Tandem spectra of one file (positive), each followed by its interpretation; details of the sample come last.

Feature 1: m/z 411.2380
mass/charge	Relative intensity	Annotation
81.0701	23.4	C6H9+
83.0495	18.7	C5H7O+
93.0701	17.5	C7H9+
95.0857	22.1	C7H11+
105.0699	18.5	C8H9+
107.0857	21.4	C8H11+
109.0650	24.3	C7H9O+
109.1016	22.8	C8H13+
119.0857	34.7	C9H11+
121.1015	26.9	C9H13+
123.0809	26.1	C8H11O+
125.0599	24.0	C7H9O2+
131.0857	26.3	C10H11+
133.1011	18.3	C10H13+
135.0806	20.6	C9H11O+
145.1013	25.1	C11H13+
149.0597	17.3	C9H9O2+
149.0965	15.3	C10H13O+
151.0752	16.7	C9H11O2+
157.1014	20.5	C12H13+
159.1173	55.2	C12H15+
161.0961	15.4	C11H13O+
163.0753	15.4	C10H11O2+
163.1118	51.9	C11H15O+
173.0968	19.7	C12H13O+
177.0912	18.7	C11H13O2+
181.1225	100.0	C11H17O2+
185.1324	15.1	C14H17+
187.1119	22.5	C13H15O+
191.1068	21.1	C12H15O2+
205.1226	63.1	C13H17O2+
215.1064	21.9	C14H15O2+
329.1754	16.5	C20H25O4+ (loss of C2H10O3)
348.1888	16.6
376.2208	16.0
394.1938	19.3
Identity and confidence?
Likely formula C22H34O7 ([M+H]+, ion C22H35O7+). (p = 0.85). RT 9.2 min.

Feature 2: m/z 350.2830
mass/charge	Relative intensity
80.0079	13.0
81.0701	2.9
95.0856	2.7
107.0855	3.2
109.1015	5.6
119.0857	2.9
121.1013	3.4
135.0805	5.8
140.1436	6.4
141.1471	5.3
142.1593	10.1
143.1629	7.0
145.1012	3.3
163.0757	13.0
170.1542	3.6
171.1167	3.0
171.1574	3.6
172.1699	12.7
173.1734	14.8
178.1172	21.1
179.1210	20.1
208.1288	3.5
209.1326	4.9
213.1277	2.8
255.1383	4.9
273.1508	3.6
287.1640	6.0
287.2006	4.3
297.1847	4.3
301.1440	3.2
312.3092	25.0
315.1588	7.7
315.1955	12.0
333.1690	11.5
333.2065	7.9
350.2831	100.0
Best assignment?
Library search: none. Formula: undetermined. Low-mass fragments fit 172.1699 C10H22NO+, 171.1167 C13H15+, 145.1012 C11H13+, 142.1593 C9H20N+, 140.1436 C9H18N+, 135.0805 C9H11O+, 121.1013 C9H13+, 119.0857 C9H11+, 109.1015 C8H13+, 107.0855 C8H11+, 95.0856 C7H11+, 81.0701 C6H9+. RT 9.1 min.

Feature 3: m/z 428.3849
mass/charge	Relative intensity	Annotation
83.0494	2.7
115.0756	4.6	C6H11O2+
121.1013	3.7
123.0807	3.1
125.0599	13.8	C7H9O2+
143.0706	7.1	C7H11O3+
145.1015	2.5
149.0599	4.2	C9H9O2+
157.1015	2.5
163.0754	2.3
163.1120	23.1	C11H15O+
165.0552	2.6
170.1543	2.0
181.1226	100.0	C11H17O2+
191.0705	2.9
198.1854	3.3
214.1801	5.9	C12H24NO2+
217.1228	2.1
223.0959	2.4
245.1171	2.4
269.1540	3.4
273.1124	3.9
283.1696	2.9
287.1647	4.3
301.1804	3.0
311.1652	4.2
321.1700	2.8
329.1752	10.9
343.1917	2.5
347.1859	5.9
361.2020	10.6
379.1336	2.6
379.2146	4.4
Annotation?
Ion formula probably C24H50N3O3+. A better scan would help confirm this. (p = 0.71). RT 9.1 min.

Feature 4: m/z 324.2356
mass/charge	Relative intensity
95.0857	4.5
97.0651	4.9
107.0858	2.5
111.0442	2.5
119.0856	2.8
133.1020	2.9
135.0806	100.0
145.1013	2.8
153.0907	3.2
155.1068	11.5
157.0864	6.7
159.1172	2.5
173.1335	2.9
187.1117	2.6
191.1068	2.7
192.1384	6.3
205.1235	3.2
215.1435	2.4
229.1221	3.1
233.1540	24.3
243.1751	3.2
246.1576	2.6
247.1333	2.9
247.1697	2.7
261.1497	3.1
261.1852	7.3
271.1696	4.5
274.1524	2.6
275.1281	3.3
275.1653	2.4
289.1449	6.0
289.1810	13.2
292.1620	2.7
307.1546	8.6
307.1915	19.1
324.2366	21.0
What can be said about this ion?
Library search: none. Formula: undetermined. Low-mass fragments fit 135.0806 C9H11O+. RT 9.1 min.

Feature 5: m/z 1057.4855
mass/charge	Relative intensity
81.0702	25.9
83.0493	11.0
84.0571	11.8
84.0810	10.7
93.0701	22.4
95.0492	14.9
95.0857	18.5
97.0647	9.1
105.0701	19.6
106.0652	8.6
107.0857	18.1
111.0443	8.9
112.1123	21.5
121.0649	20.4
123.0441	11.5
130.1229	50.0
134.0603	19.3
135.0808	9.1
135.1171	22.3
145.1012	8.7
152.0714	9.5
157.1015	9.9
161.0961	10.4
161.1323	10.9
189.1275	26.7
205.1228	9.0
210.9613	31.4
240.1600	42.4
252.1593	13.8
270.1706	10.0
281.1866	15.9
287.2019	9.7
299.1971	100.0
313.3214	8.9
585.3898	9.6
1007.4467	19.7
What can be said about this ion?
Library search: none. Formula: undetermined. Low-mass fragments fit 161.1323 C12H17+, 157.1015 C12H13+, 152.0714 C8H10NO2+, 145.1012 C11H13+, 135.1171 C10H15+, 135.0808 C9H11O+, 130.1229 C7H16NO+, 123.0441 C7H7O2+, 121.0649 C8H9O+, 112.1123 C7H14N+, 111.0443 C6H7O2+, 107.0857 C8H11+, 106.0652 C7H8N+, 105.0701 C8H9+, 97.0647 C6H9O+, 95.0857 C7H11+, 95.0492 C6H7O+, 93.0701 C7H9+, 84.0810 C5H10N+, 83.0493 C5H7O+, 81.0702 C6H9+. RT 9.1 min.

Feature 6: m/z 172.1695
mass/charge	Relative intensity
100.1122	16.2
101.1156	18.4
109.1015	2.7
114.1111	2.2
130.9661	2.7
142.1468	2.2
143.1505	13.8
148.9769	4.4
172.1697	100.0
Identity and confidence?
Ion formula probably C10H22NO+. May be an in-source fragment. RT 9.1 min.

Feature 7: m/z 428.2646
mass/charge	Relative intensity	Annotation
115.0755	3.5
121.1013	2.9
123.0806	2.3
125.0598	10.5	C7H9O2+
143.0705	6.2	C7H11O3+
145.1013	2.1
149.0600	3.2
157.1013	2.2
159.1170	2.6
163.1119	19.2	C11H15O+
181.1225	100.0	C11H17O2+
191.0704	2.3
205.1227	3.5
223.0965	2.1
269.1540	2.5
273.1117	3.1
283.1693	2.6
287.1646	3.0
301.1798	2.5
311.1646	4.7	C20H23O3+
321.1700	3.4
329.1751	9.0	C20H25O4+ (loss of C2H13NO3)
343.1906	2.0
347.1862	5.3	C20H27O5+ (loss of C2H11NO2)
361.2015	12.3	C21H29O5+ (loss of CH9NO2)
379.2130	6.5	C21H31O6+ (loss of CH7NO)
393.2296	2.5
What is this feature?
Likely formula C22H34O7 ([M+NH4]+, ion C22H38NO7+). (p = 0.88). RT 9.2 min.

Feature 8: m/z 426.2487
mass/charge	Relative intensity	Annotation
81.0702	16.9	C6H9+
83.0494	22.9	C5H7O+
95.0493	18.4	C6H7O+
107.0857	20.2	C8H11+
109.0650	14.9	C7H9O+
109.1012	17.7	C8H13+
111.0804	16.1	C7H11O+
115.0757	15.4	C6H11O2+
119.0857	19.2	C9H11+
133.1017	15.6	C10H13+
143.0701	25.2	C7H11O3+
147.1166	14.8	C11H15+
149.0964	14.9	C10H13O+
161.0966	26.2	C11H13O+
163.0759	15.4	C10H11O2+
173.0961	22.7	C12H13O+
179.1069	32.1	C11H15O2+
229.1223	26.1	C15H17O2+
233.1174	14.7	C14H17O3+
257.1534	23.2
271.1694	28.1
281.1532	15.6	C19H21O2+
285.1483	17.8
298.3108	28.2
299.1643	80.3	C19H23O3+
313.1794	15.1	C20H25O3+
317.1748	63.5	C19H25O4+
327.1592	26.8	C20H23O4+ (loss of C2H13NO3)
331.1907	24.8	C20H27O4+ (loss of C2H9NO3)
345.1699	52.4	C20H25O5+ (loss of C2H11NO2)
349.2015	83.0	C20H29O5+ (loss of C2H7NO2)
359.1855	63.6	C21H27O5+ (loss of CH9NO2)
373.2011	14.9	C22H29O5+ (loss of 2 H2O + NH3)
377.1978	100.0
391.2114	31.6	C22H31O6+ (loss of H2O + NH3)
409.1816	17.2
What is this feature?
Likely formula C22H32O7 ([M+NH4]+, ion C22H36NO7+). (p = 0.94). RT 9.1 min.

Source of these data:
Source given for the study: Ocean Environmental Samples
Acquired on: Q Exactive
Method: Q Exactive LC-MS
Data set: 220420 PlumesBlooms EnvMetabOrbi
MassIVE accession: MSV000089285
